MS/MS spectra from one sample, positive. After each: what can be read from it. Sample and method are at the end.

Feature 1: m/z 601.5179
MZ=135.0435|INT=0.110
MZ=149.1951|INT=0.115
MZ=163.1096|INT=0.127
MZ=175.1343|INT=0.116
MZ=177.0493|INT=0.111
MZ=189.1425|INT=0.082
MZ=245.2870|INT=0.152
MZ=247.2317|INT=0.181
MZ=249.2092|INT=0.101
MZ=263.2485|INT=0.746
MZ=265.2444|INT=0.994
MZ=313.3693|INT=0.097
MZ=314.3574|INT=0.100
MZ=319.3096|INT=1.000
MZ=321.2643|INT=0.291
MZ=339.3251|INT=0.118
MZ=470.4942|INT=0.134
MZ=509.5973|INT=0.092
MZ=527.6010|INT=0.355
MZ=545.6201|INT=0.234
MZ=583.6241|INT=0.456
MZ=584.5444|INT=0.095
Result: Composition C39H69O4+; not identified further. A better scan would help confirm this. Observed at 2930 s.

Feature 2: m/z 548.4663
MZ=95.0855|INT=0.565 = C7H11+
MZ=102.9145|INT=0.228
MZ=106.8860|INT=0.212
MZ=107.0845|INT=0.215 = C8H11+
MZ=109.1012|INT=1.000 = C8H13+
MZ=111.1162|INT=0.439 = C8H15+
MZ=121.1007|INT=0.360 = C9H13+
MZ=123.0794|INT=0.299 = C8H11O+
MZ=123.1167|INT=0.556 = C9H15+
MZ=163.1465|INT=0.252 = C12H19+
MZ=166.0878|INT=0.207
MZ=206.0016|INT=0.239
MZ=210.1843|INT=0.397 = C13H24NO+
MZ=227.2130|INT=0.259
MZ=264.2700|INT=0.294 = C18H34N+
MZ=284.2083|INT=0.216
MZ=348.2882|INT=0.406 = C22H38NO2+
MZ=359.0384|INT=0.232
MZ=392.9698|INT=0.231
MZ=469.5086|INT=0.261
MZ=487.4448|INT=0.257
MZ=530.5007|INT=0.671
Result: Best ion formula, uncertain: C34H62NO4+. (p = 0.59). Observed at 2930 s.

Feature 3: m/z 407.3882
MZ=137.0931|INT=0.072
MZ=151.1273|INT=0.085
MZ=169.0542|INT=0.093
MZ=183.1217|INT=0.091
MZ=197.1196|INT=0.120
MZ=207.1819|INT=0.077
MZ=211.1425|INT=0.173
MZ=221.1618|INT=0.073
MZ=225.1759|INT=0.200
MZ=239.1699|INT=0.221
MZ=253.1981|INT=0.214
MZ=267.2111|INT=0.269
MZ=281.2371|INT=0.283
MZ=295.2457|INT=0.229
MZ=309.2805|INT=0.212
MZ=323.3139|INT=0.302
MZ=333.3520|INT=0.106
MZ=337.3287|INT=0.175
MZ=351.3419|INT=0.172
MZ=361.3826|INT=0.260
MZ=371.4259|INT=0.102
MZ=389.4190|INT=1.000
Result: Composition C27H51O2+; not identified further. A better scan would help confirm this. Much of the strong signal is not assigned to this ion. Observed at 2935 s.

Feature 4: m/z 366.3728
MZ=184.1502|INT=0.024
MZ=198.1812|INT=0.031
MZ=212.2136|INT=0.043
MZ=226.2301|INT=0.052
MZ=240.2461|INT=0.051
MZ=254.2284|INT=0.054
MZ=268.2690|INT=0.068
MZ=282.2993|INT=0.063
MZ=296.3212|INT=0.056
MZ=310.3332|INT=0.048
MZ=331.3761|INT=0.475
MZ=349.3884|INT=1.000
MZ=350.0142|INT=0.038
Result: Composition C24H48NO+; not identified further. A better scan would help confirm this. Much of the strong signal is not assigned to this ion. Observed at 2941 s.

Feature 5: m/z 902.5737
MZ=95.0855|INT=0.034
MZ=106.8938|INT=0.027
MZ=117.1346|INT=0.027
MZ=132.9637|INT=0.024
MZ=133.0856|INT=0.075
MZ=141.9399|INT=0.023
MZ=184.0715|INT=0.096 = C5H15NO4P+
MZ=199.1680|INT=0.084 = C12H23O2+
MZ=227.1996|INT=1.000 = C14H27O2+
MZ=228.2035|INT=0.195
MZ=255.2301|INT=0.053 = C16H31O2+
MZ=295.7883|INT=0.030
MZ=380.8698|INT=0.023
MZ=389.8072|INT=0.023
MZ=644.8304|INT=0.024
MZ=704.9468|INT=0.031
MZ=852.7521|INT=0.024
Result: Probably PI 38:5, C47H81O13P, as [M+NH4]+. This ion alone may not settle the call. (p = 0.76). Observed at 2947 s.

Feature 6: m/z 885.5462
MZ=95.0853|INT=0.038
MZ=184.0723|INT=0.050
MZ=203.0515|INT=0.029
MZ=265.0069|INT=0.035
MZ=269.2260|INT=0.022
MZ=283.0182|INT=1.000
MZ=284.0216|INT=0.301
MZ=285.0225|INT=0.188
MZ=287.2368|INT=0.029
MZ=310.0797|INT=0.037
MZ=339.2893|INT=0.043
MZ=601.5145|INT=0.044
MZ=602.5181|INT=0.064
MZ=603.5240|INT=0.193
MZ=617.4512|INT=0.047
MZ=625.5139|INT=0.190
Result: Best ion formula, uncertain: C47H82O13P+. Observed at 2951 s.

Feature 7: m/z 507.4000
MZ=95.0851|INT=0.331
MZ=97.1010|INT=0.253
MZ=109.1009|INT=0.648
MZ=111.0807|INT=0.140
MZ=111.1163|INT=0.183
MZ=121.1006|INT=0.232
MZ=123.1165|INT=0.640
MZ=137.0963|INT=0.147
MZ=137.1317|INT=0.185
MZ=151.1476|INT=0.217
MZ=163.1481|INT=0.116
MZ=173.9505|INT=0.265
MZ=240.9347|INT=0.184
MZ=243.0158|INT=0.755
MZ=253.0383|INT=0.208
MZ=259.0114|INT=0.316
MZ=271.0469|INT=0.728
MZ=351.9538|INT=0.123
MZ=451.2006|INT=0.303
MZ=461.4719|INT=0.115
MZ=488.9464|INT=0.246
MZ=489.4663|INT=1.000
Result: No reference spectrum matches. No formula scored well. Fragments with one fitting formula: 163.1481 C12H19+, 151.1476 C11H19+, 123.1165 C9H15+, 121.1006 C9H13+, 111.1163 C8H15+, 109.1009 C8H13+, 97.1010 C7H13+, 95.0851 C7H11+. Observed at 2956 s.

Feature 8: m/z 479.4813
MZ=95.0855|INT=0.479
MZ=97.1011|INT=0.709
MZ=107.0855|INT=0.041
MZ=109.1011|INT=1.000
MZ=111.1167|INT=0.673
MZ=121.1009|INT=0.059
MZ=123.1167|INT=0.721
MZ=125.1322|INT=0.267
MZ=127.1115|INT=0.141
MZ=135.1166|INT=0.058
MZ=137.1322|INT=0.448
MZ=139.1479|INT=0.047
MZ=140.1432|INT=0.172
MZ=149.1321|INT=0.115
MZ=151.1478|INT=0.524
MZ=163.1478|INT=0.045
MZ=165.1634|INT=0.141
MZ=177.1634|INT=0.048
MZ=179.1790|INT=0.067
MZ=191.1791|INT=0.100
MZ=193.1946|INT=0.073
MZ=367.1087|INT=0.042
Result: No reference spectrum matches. No formula scored well. Fragments with one fitting formula: 165.1634 C12H21+, 151.1478 C11H19+, 149.1321 C11H17+, 140.1432 C9H18N+, 137.1322 C10H17+, 135.1166 C10H15+, 125.1322 C9H17+, 123.1167 C9H15+, 121.1009 C9H13+, 111.1167 C8H15+, 109.1011 C8H13+, 97.1011 C7H13+, 95.0855 C7H11+. Observed at 2963 s.

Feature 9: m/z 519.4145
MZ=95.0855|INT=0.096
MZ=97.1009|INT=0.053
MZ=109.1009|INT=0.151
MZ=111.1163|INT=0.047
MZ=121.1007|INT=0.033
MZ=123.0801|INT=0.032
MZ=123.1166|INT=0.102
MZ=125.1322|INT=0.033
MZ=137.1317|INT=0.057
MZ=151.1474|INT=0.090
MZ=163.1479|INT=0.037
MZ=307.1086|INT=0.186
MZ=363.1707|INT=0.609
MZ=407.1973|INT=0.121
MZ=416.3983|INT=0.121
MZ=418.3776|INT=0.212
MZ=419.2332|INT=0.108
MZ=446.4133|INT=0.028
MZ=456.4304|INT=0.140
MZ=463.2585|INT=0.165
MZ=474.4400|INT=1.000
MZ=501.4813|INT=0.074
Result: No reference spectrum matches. No formula scored well. Fragments with one fitting formula: 123.1166 C9H15+, 109.1009 C8H13+, 97.1009 C7H13+, 95.0855 C7H11+. Observed at 2964 s.

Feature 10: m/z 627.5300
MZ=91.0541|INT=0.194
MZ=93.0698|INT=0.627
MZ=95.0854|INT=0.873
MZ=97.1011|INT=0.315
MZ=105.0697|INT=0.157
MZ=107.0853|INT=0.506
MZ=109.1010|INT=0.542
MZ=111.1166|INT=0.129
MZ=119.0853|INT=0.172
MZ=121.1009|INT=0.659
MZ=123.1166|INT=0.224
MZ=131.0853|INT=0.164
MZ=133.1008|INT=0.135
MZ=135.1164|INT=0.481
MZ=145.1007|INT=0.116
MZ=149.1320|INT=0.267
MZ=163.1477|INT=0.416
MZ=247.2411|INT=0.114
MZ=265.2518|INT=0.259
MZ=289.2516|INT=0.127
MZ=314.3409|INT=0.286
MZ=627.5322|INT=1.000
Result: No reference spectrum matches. Tentative formulas, best first: C41H71O4+ (score 0.16, explains 95%). Fragments with one fitting formula: 163.1477 C12H19+, 149.1320 C11H17+, 145.1007 C11H13+, 135.1164 C10H15+, 133.1008 C10H13+, 131.0853 C10H11+, 123.1166 C9H15+, 121.1009 C9H13+, 119.0853 C9H11+, 111.1166 C8H15+, 109.1010 C8H13+, 107.0853 C8H11+, 105.0697 C8H9+, 97.1011 C7H13+, 95.0854 C7H11+, 93.0698 C7H9+, 91.0541 C7H7+. Often a marker: 91.0541 (benzyl or tropylium); isomers are possible. Observed at 2986 s.

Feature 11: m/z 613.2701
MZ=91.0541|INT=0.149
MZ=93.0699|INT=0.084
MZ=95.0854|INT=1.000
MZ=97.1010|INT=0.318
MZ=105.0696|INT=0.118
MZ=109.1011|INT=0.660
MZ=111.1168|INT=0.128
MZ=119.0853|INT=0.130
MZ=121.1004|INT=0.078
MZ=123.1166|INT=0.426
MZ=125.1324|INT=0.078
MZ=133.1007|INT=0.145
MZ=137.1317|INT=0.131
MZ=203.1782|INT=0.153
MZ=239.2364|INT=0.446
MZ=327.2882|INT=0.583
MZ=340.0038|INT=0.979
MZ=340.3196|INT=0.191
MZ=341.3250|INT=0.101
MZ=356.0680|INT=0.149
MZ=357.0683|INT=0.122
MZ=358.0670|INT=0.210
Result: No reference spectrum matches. No formula scored well. Fragments with one fitting formula: 133.1007 C10H13+, 125.1324 C9H17+, 123.1166 C9H15+, 119.0853 C9H11+, 111.1168 C8H15+, 109.1011 C8H13+, 105.0696 C8H9+, 97.1010 C7H13+, 95.0854 C7H11+, 93.0699 C7H9+, 91.0541 C7H7+. Observed at 2988 s.

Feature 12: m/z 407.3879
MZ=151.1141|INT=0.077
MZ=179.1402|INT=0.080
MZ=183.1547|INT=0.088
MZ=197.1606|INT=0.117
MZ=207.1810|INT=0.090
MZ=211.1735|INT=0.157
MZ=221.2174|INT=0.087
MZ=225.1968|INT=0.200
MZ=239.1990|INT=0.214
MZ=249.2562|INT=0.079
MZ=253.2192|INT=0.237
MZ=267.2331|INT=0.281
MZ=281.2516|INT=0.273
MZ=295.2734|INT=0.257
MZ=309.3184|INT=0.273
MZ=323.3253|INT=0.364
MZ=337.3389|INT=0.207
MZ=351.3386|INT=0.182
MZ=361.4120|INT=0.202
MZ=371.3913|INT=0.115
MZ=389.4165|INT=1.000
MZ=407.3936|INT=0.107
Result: Composition C27H51O2+; not identified further. A better scan would help confirm this. Much of the strong signal is not assigned to this ion. Observed at 2995 s.

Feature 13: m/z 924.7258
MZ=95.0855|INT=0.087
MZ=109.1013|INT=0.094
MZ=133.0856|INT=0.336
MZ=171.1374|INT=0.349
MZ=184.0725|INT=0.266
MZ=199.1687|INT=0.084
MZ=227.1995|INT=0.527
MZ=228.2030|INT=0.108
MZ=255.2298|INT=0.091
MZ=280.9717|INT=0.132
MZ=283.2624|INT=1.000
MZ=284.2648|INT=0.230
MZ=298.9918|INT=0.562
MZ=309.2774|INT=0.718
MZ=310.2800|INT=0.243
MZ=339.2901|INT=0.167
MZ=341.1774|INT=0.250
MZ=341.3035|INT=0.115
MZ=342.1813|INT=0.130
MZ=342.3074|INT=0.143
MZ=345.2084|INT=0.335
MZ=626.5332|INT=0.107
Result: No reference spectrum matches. No formula scored well. Fragments with one fitting formula: 109.1013 C8H13+, 95.0855 C7H11+. Observed at 2999 s.

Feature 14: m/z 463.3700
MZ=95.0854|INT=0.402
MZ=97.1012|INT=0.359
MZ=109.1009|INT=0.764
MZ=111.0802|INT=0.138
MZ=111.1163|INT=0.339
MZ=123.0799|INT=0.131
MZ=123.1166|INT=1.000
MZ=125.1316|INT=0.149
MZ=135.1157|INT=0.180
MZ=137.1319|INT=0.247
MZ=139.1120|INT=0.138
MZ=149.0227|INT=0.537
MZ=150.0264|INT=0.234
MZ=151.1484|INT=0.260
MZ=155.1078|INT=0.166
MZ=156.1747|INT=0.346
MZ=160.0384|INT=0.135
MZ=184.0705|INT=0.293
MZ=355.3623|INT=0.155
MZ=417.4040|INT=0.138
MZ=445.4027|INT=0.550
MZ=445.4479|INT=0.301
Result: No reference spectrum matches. No formula scored well. Fragments with one fitting formula: 156.1747 C10H22N+, 151.1484 C11H19+, 137.1319 C10H17+, 125.1316 C9H17+, 123.1166 C9H15+, 111.1163 C8H15+, 109.1009 C8H13+, 97.1012 C7H13+, 95.0854 C7H11+. Observed at 3007 s.

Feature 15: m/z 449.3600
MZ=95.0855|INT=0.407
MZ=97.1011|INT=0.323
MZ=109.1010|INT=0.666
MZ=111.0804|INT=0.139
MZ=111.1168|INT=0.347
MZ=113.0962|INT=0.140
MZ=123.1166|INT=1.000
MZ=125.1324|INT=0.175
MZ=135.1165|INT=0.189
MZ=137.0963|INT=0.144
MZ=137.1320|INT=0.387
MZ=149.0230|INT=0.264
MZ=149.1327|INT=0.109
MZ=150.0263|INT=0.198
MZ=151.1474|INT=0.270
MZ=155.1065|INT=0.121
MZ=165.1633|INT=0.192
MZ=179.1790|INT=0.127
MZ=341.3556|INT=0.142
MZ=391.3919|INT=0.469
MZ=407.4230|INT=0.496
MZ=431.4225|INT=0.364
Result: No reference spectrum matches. No formula scored well. Fragments with one fitting formula: 165.1633 C12H21+, 149.1327 C11H17+, 137.1320 C10H17+, 135.1165 C10H15+, 125.1324 C9H17+, 123.1166 C9H15+, 111.1168 C8H15+, 109.1010 C8H13+, 97.1011 C7H13+, 95.0855 C7H11+. Observed at 3019 s.

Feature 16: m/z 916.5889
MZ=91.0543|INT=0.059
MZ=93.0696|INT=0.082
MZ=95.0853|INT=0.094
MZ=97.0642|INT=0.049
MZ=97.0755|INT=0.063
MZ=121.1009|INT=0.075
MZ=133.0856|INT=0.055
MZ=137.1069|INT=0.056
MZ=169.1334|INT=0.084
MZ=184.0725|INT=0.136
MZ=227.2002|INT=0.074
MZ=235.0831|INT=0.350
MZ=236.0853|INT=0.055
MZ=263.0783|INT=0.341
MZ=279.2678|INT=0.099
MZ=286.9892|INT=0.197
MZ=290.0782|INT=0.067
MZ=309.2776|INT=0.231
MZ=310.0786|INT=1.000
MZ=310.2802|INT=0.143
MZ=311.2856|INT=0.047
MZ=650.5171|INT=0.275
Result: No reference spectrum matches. No formula scored well. Fragments with one fitting formula: 137.1069 C8H13N2+, 121.1009 C9H13+, 95.0853 C7H11+, 93.0696 C7H9+, 91.0543 C7H7+. Observed at 3038 s.

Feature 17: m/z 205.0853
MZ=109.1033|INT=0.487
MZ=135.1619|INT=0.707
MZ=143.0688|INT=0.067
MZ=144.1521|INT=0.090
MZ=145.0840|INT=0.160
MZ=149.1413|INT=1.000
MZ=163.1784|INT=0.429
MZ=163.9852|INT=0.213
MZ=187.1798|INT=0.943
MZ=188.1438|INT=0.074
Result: Best ion formula, uncertain: C12H13O3+. A better scan would help confirm this. Much of the strong signal is not assigned to this ion. Observed at 3043 s.

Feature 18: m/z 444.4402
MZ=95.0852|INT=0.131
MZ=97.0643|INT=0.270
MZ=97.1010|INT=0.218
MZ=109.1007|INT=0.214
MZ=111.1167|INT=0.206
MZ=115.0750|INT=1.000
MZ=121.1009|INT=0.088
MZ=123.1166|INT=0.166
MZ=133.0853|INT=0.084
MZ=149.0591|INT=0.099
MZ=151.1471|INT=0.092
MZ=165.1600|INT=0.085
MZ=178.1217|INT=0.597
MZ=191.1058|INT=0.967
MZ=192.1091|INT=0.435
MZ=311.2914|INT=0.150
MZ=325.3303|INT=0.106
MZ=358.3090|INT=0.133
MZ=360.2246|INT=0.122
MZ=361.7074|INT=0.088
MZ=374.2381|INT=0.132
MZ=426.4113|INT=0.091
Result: Best ion formula, uncertain: C27H58NO3+. A better scan would help confirm this. Observed at 3046 s.

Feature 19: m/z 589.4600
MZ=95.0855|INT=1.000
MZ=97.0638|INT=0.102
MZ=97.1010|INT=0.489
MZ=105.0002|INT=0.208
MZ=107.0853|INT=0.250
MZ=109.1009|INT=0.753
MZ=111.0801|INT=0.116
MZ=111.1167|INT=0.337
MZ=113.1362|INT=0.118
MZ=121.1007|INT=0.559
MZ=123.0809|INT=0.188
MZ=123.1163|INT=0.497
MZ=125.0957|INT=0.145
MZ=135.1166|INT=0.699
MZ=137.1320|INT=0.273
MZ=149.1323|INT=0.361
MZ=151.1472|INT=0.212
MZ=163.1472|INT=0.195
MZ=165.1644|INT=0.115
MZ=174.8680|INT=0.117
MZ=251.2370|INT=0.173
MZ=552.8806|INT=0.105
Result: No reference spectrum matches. Tentative formulas, best first: C40H61O3+ (score 0.25, explains 90%). Fragments with one fitting formula: 165.1644 C12H21+, 149.1323 C11H17+, 137.1320 C10H17+, 135.1166 C10H15+, 123.1163 C9H15+, 121.1007 C9H13+, 111.1167 C8H15+, 109.1009 C8H13+, 107.0853 C8H11+, 97.1010 C7H13+, 95.0855 C7H11+. Observed at 3049 s.

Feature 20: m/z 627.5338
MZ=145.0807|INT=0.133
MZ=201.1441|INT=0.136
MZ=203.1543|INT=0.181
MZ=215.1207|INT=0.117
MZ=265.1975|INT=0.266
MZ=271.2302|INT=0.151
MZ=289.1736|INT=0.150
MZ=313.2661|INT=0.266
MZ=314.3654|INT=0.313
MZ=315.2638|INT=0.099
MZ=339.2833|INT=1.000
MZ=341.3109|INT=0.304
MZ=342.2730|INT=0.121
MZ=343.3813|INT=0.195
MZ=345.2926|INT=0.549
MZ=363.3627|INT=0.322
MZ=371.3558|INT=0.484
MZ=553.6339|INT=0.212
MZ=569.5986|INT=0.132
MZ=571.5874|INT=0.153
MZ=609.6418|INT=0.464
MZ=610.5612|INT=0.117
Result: Composition C41H71O4+; not identified further. A better scan would help confirm this. Observed at 3056 s.

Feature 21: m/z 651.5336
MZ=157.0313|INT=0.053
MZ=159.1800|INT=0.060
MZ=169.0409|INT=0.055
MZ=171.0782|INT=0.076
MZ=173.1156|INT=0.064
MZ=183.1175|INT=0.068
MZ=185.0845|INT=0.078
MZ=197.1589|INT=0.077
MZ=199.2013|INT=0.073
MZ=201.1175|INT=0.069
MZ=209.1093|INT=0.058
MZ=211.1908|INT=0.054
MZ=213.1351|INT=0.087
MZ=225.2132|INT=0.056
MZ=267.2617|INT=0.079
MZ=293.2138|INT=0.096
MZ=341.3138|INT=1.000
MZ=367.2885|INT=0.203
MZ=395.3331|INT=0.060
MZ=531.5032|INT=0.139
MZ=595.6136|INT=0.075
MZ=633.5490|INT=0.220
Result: Composition C43H71O4+; not identified further. A better scan would help confirm this. Much of the strong signal is not assigned to this ion. Observed at 3079 s.

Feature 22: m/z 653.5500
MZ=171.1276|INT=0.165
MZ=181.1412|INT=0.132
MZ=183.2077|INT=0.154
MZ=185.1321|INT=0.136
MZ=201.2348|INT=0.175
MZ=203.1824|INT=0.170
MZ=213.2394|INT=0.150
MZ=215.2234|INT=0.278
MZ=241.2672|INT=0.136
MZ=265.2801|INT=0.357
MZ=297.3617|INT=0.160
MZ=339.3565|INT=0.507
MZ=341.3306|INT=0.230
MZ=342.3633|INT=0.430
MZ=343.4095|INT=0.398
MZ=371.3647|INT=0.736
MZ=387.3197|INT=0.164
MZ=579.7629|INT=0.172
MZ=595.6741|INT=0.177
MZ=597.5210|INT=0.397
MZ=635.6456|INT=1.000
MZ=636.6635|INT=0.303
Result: Best ion formula, uncertain: C43H73O4+. Observed at 3101 s.

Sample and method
Organism or sample type: Homo sapiens
Mass spectrometer: LTQ Orbitrap Velos
Preparation in this study: MPLEx chloroform/methanol extraction of cells, lipid (organic) phase dried; LC-MS/MS lipidomics in positive mode on a C18 HSS T3 column, LTQ Orbitrap Velos.
Material: primary lung fibroblasts
Method: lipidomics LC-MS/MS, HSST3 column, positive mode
Treatment: icMERS-CoV infection
Time: 48 h
Project: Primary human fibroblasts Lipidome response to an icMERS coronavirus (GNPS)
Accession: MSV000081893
